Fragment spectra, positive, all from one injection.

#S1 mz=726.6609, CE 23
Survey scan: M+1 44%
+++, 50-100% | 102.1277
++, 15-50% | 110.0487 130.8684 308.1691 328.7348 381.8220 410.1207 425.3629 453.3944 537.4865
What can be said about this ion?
Best ion formula, uncertain: C44H88NO6+. Likely class: Glycerolipids. Confidence 0.88. Observed at 12.9 min.
Peaks: m/z 537.4865 C34H65O4+ | m/z 453.3944 C28H53O4+ | m/z 425.3629 C26H49O4+

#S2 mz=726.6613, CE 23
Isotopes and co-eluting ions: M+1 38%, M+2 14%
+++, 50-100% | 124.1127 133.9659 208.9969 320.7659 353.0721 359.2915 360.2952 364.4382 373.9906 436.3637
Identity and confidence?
Composition C44H88NO6+; not identified further. This scan alone may not settle the call. Much of the strong signal is not assigned to this ion. Observed at 13.0 min.

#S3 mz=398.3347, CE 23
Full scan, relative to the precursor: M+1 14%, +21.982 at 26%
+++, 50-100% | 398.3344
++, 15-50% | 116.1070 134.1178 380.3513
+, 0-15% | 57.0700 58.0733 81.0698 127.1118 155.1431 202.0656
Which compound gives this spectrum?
Composition C24H45O4+; not identified further. What was isolated is the M+1 isotope of that ion. Observed at 12.9 min.

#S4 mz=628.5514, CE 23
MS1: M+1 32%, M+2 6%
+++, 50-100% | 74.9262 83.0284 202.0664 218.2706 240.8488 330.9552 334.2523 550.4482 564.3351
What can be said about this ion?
Best ion formula, uncertain: C37H74NO6+. This scan alone may not settle the call. Much of the strong signal is not assigned to this ion. Observed at 12.9 min.

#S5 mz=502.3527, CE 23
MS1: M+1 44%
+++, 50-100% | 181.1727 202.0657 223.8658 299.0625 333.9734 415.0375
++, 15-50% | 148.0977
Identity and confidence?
Best ion formula, uncertain: C30H48NO5+. Much of the strong signal is not assigned to this ion. Observed at 12.8 min.

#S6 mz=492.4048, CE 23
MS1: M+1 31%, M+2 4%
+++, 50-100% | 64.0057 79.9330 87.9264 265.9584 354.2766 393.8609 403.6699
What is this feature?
Best ion formula, uncertain: C30H54NO4+. This scan alone may not settle the call. Much of the strong signal is not assigned to this ion. Observed at 12.8 min.

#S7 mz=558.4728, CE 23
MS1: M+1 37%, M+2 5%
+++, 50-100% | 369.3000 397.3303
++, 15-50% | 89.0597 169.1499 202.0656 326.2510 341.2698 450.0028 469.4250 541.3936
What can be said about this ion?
Best ion formula, uncertain: C32H64NO6+. Observed at 12.9 min.
Peaks: m/z 469.4250 C29H57O4+ | m/z 397.3303 C24H45O4+ | m/z 369.3000 C22H41O4+

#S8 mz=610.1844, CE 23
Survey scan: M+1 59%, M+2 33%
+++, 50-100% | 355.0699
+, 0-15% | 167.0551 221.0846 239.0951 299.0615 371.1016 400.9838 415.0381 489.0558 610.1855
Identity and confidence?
Reads as siloxane background ion. Confidence 0.95. Observed at 12.8 min.

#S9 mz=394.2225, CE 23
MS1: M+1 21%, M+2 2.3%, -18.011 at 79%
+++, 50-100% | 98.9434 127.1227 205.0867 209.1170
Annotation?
Best ion formula, uncertain: C21H32NO6+. This scan alone may not settle the call. Confidence 0.75. Observed at 12.9 min.
Peaks: m/z 209.1170 C12H17O3+ | m/z 205.0867 C12H13O3+

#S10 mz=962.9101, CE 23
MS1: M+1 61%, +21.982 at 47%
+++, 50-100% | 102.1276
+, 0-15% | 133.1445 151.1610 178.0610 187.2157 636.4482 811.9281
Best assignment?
Best ion formula, uncertain: C61H120NO6+. This scan alone may not settle the call. Confidence 0.81. Observed at 12.8 min.

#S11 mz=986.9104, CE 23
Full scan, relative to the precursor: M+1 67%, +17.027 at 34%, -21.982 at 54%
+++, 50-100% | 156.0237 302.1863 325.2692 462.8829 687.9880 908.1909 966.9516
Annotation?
Best ion formula, uncertain: C63H120NO6+. Much of the strong signal is not assigned to this ion. Observed at 13.0 min.

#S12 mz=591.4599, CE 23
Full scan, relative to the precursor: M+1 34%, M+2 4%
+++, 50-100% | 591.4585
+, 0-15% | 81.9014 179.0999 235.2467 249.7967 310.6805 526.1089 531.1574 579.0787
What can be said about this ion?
Composition C34H64NaO6+; not identified further. Another ion of the same compound would help confirm this. Observed at 12.9 min.

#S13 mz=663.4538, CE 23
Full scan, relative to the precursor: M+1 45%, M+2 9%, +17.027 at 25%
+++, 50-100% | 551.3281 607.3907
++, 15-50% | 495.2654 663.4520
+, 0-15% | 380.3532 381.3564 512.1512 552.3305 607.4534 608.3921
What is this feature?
Likely Tris(2,4-di-tert-butylphenyl)phosphate, CC(C)(C)c1ccc(OP(=O)(Oc2ccc(C(C)(C)C)cc2C(C)(C)C)Oc2ccc(C(C)(C)C)cc2C(C)(C)C)c(C(C)(C)C)c1 (C42H63O4P, [M+H]+). Likely class: Organic phosphoric acids and derivatives. Confidence 0.78. Observed at 12.8 min.
Possible structures for C42H63O4P [M+H]+ (probability): Tris(2,4-di-tert-butylphenyl)phosphate, CC(C)(C)c1ccc(OP(=O)(Oc2ccc(C(C)(C)C)cc2C(C)(C)C)Oc2ccc(C(C)(C)C)cc2C(C)(C)C)c(C(C)(C)C)c1 78% | none of these 22%
Peaks: m/z 663.4520 C42H64O4P+ (precursor) | m/z 607.3907 C38H56O4P+ | m/z 551.3281 C34H48O4P+ | m/z 495.2654 C30H40O4P+

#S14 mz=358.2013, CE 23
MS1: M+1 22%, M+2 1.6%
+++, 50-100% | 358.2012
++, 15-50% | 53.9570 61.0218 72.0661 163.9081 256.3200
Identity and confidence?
Best ion formula, uncertain: C21H28NO4+. Observed at 12.9 min.

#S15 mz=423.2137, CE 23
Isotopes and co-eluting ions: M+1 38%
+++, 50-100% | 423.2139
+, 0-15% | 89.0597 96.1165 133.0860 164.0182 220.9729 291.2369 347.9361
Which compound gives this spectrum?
Best ion formula, uncertain: C24H32NaO5+. Another ion of the same compound would help confirm this. Observed at 12.9 min.

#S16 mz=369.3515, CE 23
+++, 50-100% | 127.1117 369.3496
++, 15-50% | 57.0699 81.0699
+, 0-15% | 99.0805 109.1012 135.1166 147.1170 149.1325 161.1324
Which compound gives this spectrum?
Composition C27H45+; not identified further. This scan alone may not settle the call. The spectrum may be mixed. Observed at 13.0 min.

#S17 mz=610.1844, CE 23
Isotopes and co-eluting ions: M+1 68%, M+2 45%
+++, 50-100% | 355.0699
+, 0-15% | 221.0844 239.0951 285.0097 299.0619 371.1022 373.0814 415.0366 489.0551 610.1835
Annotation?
Reads as siloxane background ion. Confidence 0.95. Observed at 13.0 min.

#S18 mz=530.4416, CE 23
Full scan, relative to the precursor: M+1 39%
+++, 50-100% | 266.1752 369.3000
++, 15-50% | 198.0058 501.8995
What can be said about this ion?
Best ion formula, uncertain: C30H60NO6+. Confidence 0.54. Observed at 12.9 min.
Peaks: m/z 369.3000 C22H41O4+ | m/z 266.1752 C15H24NO3+

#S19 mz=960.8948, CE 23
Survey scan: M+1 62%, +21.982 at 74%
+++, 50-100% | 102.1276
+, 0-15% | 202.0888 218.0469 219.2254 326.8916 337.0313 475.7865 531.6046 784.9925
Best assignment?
Best ion formula, uncertain: C61H118NO6+. Confidence 0.57. Observed at 13.0 min.

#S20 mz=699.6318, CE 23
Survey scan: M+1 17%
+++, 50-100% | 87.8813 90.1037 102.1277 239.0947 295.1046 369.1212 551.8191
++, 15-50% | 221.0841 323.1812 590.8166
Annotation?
Composition C42H84NO6+; not identified further. What was isolated is the M+1 isotope of that ion. Observed at 12.9 min.

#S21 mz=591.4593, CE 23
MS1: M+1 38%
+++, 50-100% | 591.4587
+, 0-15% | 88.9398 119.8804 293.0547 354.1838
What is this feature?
Composition C34H64NaO6+; not identified further. Another ion of the same compound would help confirm this. Observed at 12.7 min.

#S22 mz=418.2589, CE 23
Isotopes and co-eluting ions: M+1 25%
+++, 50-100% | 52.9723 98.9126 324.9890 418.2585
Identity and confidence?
Best ion formula, uncertain: C24H36NO5+. Observed at 12.8 min.

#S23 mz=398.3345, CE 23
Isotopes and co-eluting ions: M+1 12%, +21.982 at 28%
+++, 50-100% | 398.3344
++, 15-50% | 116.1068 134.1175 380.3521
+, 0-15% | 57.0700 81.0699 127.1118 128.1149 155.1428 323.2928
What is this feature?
Composition C24H45O4+; not identified further. What was isolated is the M+1 isotope of that ion. Observed at 12.8 min.

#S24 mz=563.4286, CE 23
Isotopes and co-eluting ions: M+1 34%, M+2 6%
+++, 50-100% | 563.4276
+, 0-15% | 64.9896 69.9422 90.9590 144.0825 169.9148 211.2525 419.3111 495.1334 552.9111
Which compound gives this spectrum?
Composition C32H60NaO6+; not identified further. Another ion of the same compound would help confirm this. Observed at 12.9 min.

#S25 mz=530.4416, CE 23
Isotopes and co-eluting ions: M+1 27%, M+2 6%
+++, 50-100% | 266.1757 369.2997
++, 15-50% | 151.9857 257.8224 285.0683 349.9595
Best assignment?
Best ion formula, uncertain: C30H60NO6+. Confidence 0.77. Observed at 12.7 min.
Peaks: m/z 369.2997 C22H41O4+ | m/z 266.1757 C15H24NO3+

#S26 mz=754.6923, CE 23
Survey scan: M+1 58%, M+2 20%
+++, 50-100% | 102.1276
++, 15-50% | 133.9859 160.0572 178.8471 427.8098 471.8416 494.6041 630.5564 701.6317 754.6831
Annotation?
Best ion formula, uncertain: C46H92NO6+. This scan alone may not settle the call. Observed at 12.9 min.

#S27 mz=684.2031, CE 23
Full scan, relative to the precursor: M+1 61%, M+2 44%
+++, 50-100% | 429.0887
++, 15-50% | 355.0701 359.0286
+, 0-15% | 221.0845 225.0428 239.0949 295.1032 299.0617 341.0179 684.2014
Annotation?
Reads as siloxane background ion. Confidence 0.95. Observed at 12.8 min.

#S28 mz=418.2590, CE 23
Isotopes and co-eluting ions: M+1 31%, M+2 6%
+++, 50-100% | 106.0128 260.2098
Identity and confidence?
Best ion formula, uncertain: C24H36NO5+. This scan alone may not settle the call. Observed at 13.0 min.

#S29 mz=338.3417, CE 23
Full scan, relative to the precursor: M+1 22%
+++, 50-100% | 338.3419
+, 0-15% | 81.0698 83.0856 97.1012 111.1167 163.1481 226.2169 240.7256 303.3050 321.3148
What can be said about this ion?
A weak lead: FA 22:1 amide, C22H43NO, [M+H]+. Confidence 0.69. Observed at 12.8 min.
Peaks: m/z 338.3419 C22H44NO+ (precursor) | m/z 321.3148 C22H41O+ | m/z 303.3050 C22H39+ | m/z 226.2169 C14H28NO+ | m/z 163.1481 C12H19+ | m/z 111.1167 C8H15+ | m/z 97.1012 C7H13+ | m/z 83.0856 C6H11+ | m/z 81.0698 C6H9+

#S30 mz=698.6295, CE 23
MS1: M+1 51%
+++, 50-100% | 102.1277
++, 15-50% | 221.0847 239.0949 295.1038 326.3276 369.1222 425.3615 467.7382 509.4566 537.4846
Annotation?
Composition C42H84NO6+; not identified further. Observed at 12.9 min.

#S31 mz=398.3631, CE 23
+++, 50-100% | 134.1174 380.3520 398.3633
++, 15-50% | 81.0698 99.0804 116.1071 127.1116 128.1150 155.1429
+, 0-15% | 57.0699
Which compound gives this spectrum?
A weak lead: FA 18:1 amide of diisopropanolamine, C24H47NO3, [M+H]+. Confidence 0.59. The spectrum may be mixed. Observed at 13.0 min.
Peaks: m/z 398.3633 C24H48NO3+ (precursor) | m/z 380.3520 C24H46NO2+ | m/z 155.1429 C10H19O+ | m/z 134.1174 C6H16NO2+ | m/z 127.1116 C8H15O+ | m/z 116.1071 C6H14NO+ | m/z 99.0804 C6H11O+ | m/z 81.0698 C6H9+ | m/z 57.0699 C4H9+

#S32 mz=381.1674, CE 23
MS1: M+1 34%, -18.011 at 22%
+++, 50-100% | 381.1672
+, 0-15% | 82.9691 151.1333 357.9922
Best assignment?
Best ion formula, uncertain: C21H26NaO5+. Another ion of the same compound would help confirm this. Observed at 12.8 min.

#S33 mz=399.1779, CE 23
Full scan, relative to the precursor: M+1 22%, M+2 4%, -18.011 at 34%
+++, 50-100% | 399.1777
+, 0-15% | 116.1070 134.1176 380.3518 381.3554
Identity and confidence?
Best ion formula, uncertain: C21H28NaO6+. Another ion of the same compound would help confirm this. Observed at 12.9 min.

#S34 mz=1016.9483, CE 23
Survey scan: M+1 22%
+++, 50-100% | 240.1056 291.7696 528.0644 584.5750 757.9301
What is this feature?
Best ion formula, uncertain: C65H124NO6+. What was isolated is the M+2 isotope of that ion. Observed at 12.9 min.

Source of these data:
Organism: Homo sapiens
MS platform: Thermo Orbitrap Exploris 240
Preparation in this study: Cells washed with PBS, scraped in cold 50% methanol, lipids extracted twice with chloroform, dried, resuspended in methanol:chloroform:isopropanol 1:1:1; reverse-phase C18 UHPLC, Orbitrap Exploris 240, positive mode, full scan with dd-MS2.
Strain: HFF-hTERT fibroblasts
Material: cultured fibroblast cells
Time: 72 hours post infection
Treatment: mock infection
Sample metadata: infection status: Uninfected
Title: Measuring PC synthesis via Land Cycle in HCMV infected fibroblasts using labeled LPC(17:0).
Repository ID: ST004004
